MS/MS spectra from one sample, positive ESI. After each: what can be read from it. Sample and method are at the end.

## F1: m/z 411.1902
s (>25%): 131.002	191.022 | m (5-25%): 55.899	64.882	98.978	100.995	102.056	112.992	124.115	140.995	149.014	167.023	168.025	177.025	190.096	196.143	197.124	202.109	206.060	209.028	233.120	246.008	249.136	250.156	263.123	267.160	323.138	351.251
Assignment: Mass differences fit C6H10O5 to 249.136. tR 5.2 min.

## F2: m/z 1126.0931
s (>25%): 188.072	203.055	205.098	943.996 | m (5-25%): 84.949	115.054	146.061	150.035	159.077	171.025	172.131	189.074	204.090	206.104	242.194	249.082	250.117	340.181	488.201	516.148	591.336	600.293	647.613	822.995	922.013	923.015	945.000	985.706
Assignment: Mass differences fit C8H13NO5 to 923.015. Fragments with one fitting formula: 115.054 C9H7+. tR 1.8 min.

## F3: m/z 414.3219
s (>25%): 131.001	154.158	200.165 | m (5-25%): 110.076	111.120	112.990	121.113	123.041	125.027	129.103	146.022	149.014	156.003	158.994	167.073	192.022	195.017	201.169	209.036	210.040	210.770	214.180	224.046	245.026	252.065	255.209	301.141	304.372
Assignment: Tentative composition C23H44NO5+. tR 5.3 min.

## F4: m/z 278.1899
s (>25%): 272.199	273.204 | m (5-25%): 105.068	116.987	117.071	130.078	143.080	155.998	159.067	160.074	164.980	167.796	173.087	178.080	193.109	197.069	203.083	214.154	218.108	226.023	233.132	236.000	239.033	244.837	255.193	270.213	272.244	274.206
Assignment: Tentative composition C20H24N+. Much of the strong signal is not assigned to this ion. tR 6.3 min.

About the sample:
Source: Pseudomonas aeruginosa
Instrument: maXis
Preparation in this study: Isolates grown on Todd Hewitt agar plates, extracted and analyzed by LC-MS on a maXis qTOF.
Medium: Todd Hewitt agar
Material: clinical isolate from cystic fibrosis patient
Project: CF Strains Todd Hewitt Agar
Tags: Cystic fibrosis, bacterial isolates
MassIVE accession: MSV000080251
